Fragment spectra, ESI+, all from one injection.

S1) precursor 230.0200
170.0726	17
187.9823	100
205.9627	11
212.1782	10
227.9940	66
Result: Likely inorganic or metal-containing ion. This scan alone may not settle the call. Confidence 0.78. It comes off at 32.9 min.

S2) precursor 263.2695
104.9922	5
132.1384	100 <C7H18NO+>
Result: Best ion formula, uncertain: C14H35N2O2+. Confidence 0.74. It comes off at 33.0 min.

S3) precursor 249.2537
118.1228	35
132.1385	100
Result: Low-mass fragments fit 132.1385 C7H18NO+, 118.1228 C6H16NO+. No formula scored well. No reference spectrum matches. It comes off at 33.0 min.

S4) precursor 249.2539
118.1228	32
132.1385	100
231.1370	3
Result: Low-mass fragments fit 132.1385 C7H18NO+, 118.1228 C6H16NO+. No formula scored well. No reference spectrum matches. It comes off at 31.9 min.

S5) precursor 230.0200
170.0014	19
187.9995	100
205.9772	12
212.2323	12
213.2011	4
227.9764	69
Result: Likely inorganic or metal-containing ion. This scan alone may not settle the call. Confidence 0.78. It comes off at 32.2 min.

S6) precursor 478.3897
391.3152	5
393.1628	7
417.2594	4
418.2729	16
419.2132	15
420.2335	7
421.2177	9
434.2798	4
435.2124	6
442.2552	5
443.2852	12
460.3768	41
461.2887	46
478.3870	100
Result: Best ion formula, uncertain: C29H52NO4+. It comes off at 32.5 min.

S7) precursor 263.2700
104.9923	5
132.1385	100 <C7H18NO+>
Result: Best ion formula, uncertain: C14H35N2O2+. Confidence 0.74. It comes off at 32.7 min.

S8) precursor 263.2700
104.9923	6
132.1385	100 <C7H18NO+>
Result: Best ion formula, uncertain: C14H35N2O2+. Confidence 0.74. It comes off at 32.5 min.

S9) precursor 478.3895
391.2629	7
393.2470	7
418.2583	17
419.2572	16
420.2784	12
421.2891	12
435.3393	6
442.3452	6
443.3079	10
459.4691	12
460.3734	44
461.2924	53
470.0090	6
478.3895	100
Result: Best ion formula, uncertain: C29H52NO4+. It comes off at 32.8 min.

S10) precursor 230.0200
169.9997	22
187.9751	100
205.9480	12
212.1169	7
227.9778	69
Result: Likely inorganic or metal-containing ion. This scan alone may not settle the call. Confidence 0.78. It comes off at 32.4 min.

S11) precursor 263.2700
104.9923	5
132.1385	100 <C7H18NO+>
Result: Best ion formula, uncertain: C14H35N2O2+. Confidence 0.74. It comes off at 32.8 min.

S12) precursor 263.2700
104.9924	5
132.1385	100 <C7H18NO+>
Result: Best ion formula, uncertain: C14H35N2O2+. Confidence 0.74. It comes off at 32.0 min.

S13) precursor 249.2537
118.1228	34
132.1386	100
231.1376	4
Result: Low-mass fragments fit 132.1386 C7H18NO+, 118.1228 C6H16NO+. No formula scored well. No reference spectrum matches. It comes off at 32.5 min.

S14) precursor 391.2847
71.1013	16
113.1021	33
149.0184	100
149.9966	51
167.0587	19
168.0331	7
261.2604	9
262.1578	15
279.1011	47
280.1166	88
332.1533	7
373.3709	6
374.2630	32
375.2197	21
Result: Best ion formula, uncertain: C24H39O4+. Much of the strong signal is not assigned to this ion. It comes off at 32.1 min.

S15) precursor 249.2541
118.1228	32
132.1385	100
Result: Low-mass fragments fit 132.1385 C7H18NO+, 118.1228 C6H16NO+. No formula scored well. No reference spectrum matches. It comes off at 32.3 min.

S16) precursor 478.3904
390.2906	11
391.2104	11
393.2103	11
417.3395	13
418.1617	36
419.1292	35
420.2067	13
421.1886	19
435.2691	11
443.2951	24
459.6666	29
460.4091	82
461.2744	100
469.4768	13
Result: Best ion formula, uncertain: C29H52NO4+. This scan alone may not settle the call. It comes off at 32.1 min.

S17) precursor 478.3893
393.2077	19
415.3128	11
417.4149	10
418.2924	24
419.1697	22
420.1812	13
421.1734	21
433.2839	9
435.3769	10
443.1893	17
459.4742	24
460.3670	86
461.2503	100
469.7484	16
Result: Best ion formula, uncertain: C29H52NO4+. It comes off at 33.0 min.

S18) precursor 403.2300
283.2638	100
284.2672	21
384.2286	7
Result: Candidate ion formulas, none certain: C24H35O3S+ 0.36. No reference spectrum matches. It comes off at 32.9 min.

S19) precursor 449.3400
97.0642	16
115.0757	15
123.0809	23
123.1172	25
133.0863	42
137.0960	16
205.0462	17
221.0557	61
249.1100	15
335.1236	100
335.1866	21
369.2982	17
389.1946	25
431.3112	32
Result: Best ion formula, uncertain: C26H45N2O4+. This scan alone may not settle the call. It comes off at 32.6 min.

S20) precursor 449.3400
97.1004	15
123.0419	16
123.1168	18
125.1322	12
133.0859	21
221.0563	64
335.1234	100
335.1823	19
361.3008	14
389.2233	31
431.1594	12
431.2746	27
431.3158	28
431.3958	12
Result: Best ion formula, uncertain: C26H45N2O4+. This scan alone may not settle the call. It comes off at 32.2 min.

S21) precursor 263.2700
104.9923	5
132.1385	100 <C7H18NO+>
Result: Best ion formula, uncertain: C14H35N2O2+. Confidence 0.74. It comes off at 32.4 min.

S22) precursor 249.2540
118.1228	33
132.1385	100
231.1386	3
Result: Low-mass fragments fit 132.1385 C7H18NO+, 118.1228 C6H16NO+. No formula scored well. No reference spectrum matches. It comes off at 32.7 min.

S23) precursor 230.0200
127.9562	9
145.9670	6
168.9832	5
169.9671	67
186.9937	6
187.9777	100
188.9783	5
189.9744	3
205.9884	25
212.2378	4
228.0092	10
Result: Likely inorganic or metal-containing ion. Confidence 0.80. It comes off at 32.2 min.

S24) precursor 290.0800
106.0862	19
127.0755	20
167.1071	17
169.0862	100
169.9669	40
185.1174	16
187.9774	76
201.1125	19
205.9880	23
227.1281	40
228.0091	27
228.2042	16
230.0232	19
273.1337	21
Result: Low-mass fragments fit 127.0755 C7H11O2+, 106.0862 C4H12NO2+. No formula scored well. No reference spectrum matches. It comes off at 32.9 min.

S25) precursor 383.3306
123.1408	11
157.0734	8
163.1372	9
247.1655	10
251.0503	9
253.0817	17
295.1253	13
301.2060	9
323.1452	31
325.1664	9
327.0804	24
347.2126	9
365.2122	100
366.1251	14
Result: Best ion formula, uncertain: C27H43O+. This scan alone may not settle the call. It comes off at 32.8 min.

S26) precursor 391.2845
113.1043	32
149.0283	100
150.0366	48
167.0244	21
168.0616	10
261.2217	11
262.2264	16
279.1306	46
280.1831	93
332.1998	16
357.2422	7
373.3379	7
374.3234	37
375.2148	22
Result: Best ion formula, uncertain: C24H39O4+. Much of the strong signal is not assigned to this ion. It comes off at 32.7 min.

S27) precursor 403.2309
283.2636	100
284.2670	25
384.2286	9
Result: Best ion formula, uncertain: C20H35O8+. This scan alone may not settle the call. Confidence 0.68. It comes off at 32.6 min.

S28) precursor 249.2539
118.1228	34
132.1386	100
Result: Low-mass fragments fit 132.1386 C7H18NO+, 118.1228 C6H16NO+. No formula scored well. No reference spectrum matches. It comes off at 32.1 min.

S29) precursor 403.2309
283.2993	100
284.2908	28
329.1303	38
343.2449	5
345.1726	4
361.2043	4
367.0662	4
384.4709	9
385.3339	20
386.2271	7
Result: Best ion formula, uncertain: C20H35O8+. This scan alone may not settle the call. Much of the strong signal is not assigned to this ion. It comes off at 32.6 min.

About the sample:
Mass spectrometer: LTQ Velos ETD
Sample: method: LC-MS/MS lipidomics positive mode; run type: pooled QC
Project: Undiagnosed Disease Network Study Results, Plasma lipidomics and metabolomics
